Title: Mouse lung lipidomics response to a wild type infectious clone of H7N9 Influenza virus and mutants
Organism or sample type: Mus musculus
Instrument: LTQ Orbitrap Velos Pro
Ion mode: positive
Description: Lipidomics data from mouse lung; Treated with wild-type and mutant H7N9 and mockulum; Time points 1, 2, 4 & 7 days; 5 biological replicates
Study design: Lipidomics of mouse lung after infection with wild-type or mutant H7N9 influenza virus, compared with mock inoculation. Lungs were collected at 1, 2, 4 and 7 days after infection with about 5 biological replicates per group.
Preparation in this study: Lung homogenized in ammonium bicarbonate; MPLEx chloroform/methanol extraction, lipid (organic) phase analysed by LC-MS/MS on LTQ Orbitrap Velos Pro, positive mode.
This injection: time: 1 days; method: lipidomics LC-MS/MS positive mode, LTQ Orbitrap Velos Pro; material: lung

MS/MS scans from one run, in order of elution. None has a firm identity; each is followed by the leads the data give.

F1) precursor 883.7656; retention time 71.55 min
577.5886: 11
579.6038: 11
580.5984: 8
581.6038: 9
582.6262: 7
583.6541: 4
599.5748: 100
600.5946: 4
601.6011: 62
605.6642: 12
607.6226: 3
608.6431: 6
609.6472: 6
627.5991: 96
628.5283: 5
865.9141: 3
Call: Best ion formula, uncertain: C55H104NaO6+. This ion alone may not settle the call.

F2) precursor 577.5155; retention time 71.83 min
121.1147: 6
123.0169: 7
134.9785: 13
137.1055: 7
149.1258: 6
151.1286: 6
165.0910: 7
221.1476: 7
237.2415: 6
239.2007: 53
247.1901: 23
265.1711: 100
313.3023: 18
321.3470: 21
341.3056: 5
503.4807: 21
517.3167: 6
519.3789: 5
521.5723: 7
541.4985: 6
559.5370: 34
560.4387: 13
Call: Ion formula C37H69O4+; adduct and structure open. A better scan would help confirm this.

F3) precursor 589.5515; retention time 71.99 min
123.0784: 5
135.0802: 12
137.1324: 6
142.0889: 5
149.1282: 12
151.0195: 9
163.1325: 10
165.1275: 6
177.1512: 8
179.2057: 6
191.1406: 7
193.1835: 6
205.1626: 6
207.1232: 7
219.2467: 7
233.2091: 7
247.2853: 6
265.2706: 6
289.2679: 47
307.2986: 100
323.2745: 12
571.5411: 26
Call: Mass differences fit H2O to 571.5411. Best ion formula, uncertain: C39H73O3+.

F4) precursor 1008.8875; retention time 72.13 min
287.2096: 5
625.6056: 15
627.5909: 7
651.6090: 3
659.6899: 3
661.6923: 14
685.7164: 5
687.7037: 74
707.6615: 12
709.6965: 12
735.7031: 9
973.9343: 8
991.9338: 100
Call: Best ion formula, uncertain: C65H118NO6+. A better scan would help confirm this.

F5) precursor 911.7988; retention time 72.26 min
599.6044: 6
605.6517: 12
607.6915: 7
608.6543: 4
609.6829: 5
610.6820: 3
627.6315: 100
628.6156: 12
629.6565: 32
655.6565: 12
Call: Ion formula C57H108NaO6+; adduct and structure open. This ion alone may not settle the call.

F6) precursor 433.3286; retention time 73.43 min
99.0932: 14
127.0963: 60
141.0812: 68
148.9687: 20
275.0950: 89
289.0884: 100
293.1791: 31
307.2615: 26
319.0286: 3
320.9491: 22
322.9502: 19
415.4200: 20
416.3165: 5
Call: Best ion formula, uncertain: C27H45O4+. Some main peaks are unassigned, so the spectrum may be mixed.

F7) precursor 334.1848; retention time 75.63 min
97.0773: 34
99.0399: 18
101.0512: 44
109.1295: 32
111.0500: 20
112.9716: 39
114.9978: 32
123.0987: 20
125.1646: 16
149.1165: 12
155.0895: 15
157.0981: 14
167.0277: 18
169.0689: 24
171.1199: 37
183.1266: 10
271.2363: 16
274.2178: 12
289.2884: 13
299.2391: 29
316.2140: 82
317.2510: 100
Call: Small ions: 149.1165 C7H17O3+.

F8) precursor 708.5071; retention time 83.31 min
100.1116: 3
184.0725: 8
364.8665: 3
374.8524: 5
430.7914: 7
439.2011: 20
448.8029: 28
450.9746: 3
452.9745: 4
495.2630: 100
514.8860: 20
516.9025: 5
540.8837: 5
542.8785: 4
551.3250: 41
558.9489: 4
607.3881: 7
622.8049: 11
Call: Candidate ion formulas, none certain: C44H71NO4P+, score 0.14.

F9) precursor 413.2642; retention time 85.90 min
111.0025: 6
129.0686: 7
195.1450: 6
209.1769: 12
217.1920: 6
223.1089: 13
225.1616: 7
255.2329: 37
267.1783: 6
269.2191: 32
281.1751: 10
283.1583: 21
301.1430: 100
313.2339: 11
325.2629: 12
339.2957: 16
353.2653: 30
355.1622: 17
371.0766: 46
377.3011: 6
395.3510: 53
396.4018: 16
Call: Best ion formula, uncertain: C24H38NaO4+.

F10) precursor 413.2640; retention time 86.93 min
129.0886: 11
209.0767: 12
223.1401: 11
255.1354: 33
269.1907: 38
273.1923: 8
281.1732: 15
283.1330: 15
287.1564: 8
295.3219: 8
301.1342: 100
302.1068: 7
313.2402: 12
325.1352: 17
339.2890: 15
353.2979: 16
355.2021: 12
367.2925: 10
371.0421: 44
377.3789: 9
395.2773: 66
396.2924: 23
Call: Best ion formula, uncertain: C24H38NaO4+.

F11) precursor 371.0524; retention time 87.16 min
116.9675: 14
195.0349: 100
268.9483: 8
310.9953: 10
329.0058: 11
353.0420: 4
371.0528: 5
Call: Likely metal adduct ion.

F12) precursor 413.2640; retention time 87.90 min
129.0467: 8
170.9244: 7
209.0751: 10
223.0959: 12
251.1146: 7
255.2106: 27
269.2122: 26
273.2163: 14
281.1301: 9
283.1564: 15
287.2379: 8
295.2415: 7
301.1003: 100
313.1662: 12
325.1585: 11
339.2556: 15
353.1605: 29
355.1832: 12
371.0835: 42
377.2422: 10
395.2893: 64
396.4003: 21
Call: Best ion formula, uncertain: C24H38NaO4+. Some main peaks are unassigned, so the spectrum may be mixed.
